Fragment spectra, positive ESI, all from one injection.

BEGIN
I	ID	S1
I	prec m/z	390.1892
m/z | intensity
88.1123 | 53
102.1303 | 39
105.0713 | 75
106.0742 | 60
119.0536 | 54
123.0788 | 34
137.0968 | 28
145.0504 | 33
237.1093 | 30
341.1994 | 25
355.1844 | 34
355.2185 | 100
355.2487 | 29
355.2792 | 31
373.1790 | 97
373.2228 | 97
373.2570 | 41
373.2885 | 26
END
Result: Fragments with one fitting formula: 137.0968 C9H13O+, 88.1123 C5H14N+. No formula scored well. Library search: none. Retention 30 s.

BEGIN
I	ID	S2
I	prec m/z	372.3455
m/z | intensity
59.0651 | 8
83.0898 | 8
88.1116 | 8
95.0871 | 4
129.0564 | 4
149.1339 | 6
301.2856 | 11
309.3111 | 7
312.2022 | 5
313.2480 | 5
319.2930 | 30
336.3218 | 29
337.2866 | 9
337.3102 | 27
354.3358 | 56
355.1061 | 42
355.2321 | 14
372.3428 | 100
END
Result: Mass differences fit H2O to 354.3358, H2O + NH3 to 337.3102. Fragments with one fitting formula: 88.1116 C5H14N+. No formula scored well. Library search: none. Retention 79 s.

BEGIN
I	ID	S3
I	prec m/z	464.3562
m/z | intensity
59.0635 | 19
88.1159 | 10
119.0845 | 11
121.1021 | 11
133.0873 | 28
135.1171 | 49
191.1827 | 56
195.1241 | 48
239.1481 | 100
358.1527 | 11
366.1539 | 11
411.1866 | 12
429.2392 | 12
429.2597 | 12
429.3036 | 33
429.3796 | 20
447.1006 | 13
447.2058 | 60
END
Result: Fragments with one fitting formula: 135.1171 C10H15+, 121.1021 C9H13+. No formula scored well. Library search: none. Retention 51 s.

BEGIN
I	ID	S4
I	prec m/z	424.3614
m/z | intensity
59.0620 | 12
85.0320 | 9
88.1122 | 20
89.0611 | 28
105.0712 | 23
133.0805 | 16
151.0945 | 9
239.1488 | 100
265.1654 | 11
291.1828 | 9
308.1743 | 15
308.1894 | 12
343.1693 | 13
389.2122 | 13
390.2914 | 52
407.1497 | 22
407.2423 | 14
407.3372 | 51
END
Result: Likely Laureth-5, CCCCCCCCCCCCOCCOCCOCCOCCOCCO or a close isomer (C22H46O6, [M+NH4]+). Retention 51 s.

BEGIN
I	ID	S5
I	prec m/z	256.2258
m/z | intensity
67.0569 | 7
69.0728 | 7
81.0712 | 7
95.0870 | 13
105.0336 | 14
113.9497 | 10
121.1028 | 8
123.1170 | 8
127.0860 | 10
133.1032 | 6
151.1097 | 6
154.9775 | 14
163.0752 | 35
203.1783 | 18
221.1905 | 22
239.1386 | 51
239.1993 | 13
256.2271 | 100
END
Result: Tentative composition C15H30NO2+. Retention 45 s.

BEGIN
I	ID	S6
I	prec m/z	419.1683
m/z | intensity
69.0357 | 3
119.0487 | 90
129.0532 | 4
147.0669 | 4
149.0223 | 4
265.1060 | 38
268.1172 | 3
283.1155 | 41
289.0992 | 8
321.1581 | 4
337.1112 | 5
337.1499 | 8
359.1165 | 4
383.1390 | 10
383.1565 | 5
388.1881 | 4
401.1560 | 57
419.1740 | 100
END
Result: Tentative composition C23H23N4O4+. Retention 28 s.
Assigned peaks: 419.1740 C23H23N4O4+ (precursor); 321.1581 C20H21N2O2+ loss of C3H2N2O2; 265.1060 C12H15N3O4+•; 149.0223 C8H5O3+; 147.0669 C7H7N4+; 119.0487 C8H7O+

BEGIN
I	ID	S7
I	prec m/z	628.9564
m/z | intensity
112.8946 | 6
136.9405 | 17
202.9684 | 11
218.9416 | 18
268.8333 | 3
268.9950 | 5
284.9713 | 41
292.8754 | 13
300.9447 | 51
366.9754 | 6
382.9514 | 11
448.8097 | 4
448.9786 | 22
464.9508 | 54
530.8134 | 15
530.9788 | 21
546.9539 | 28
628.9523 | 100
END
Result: Reads as inorganic or metal-containing ion. Retention 23 s.

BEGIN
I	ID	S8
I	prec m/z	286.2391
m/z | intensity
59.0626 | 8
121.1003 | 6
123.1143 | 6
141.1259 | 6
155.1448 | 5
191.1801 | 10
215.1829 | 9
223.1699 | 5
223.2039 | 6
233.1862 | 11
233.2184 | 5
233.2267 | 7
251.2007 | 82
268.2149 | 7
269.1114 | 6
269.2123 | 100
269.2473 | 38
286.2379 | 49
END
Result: Mass differences fit NH3 to 269.2123. No formula scored well. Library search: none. Retention 63 s.

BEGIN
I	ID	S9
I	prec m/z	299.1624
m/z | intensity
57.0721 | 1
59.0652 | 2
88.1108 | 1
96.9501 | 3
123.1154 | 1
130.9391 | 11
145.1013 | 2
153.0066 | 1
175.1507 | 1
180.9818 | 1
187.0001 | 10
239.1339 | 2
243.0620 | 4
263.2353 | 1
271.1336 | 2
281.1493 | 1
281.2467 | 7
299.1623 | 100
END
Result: Fragments with one fitting formula: 145.1013 C11H13+. No formula scored well. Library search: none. Retention 53 s.

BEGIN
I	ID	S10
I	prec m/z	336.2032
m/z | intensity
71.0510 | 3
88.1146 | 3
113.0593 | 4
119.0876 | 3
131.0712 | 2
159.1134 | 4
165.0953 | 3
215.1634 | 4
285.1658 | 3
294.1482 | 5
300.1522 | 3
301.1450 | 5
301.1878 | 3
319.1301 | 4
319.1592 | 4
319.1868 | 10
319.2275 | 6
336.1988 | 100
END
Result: No formula scored well. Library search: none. Retention 30 s.

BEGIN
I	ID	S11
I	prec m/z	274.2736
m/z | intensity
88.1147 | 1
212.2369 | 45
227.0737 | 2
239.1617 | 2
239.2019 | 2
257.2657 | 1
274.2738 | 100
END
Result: Tentative composition C16H36NO2+. A better scan would help confirm this. Retention 47 s.
Assigned peaks: 274.2738 C16H36NO2+ (precursor); 212.2369 C14H30N+ loss of C2H6O2

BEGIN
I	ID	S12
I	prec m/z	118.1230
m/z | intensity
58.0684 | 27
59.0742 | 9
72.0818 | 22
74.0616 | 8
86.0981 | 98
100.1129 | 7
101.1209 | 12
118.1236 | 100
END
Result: Mass differences fit CH4O to 86.0981, C2H6O to 72.0818. Fragments with one fitting formula: 100.1129 C6H14N+. No formula scored well. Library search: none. Retention 75 s.

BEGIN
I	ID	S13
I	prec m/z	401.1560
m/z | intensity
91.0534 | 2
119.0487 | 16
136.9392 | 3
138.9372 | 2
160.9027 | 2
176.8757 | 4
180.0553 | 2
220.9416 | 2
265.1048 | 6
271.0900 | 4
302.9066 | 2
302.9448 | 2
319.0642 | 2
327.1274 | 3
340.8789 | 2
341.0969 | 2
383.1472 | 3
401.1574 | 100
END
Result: Mass differences fit H2O to 383.1472. Fragments with one fitting formula: 91.0534 C7H7+. No formula scored well. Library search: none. Retention 27 s.

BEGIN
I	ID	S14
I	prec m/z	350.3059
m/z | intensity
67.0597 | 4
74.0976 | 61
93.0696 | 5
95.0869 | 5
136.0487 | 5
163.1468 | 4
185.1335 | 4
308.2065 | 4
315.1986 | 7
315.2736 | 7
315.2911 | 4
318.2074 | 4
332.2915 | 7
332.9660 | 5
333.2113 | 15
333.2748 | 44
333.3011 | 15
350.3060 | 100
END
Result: Composition C22H40NO2+; not identified further. A better scan would help confirm this. Retention 55 s.

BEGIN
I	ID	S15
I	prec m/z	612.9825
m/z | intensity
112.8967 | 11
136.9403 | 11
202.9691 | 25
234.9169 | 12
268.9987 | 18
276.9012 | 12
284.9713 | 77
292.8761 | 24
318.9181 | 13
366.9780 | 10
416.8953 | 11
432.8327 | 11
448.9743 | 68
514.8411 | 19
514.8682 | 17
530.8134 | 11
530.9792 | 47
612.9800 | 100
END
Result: Reads as inorganic or metal-containing ion. Retention 23 s.

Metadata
Organism: Homo sapiens
Sample: strain: GSC 8-11; material: cultured cells; genotype: ACADM knockdown (shACADM4)
Data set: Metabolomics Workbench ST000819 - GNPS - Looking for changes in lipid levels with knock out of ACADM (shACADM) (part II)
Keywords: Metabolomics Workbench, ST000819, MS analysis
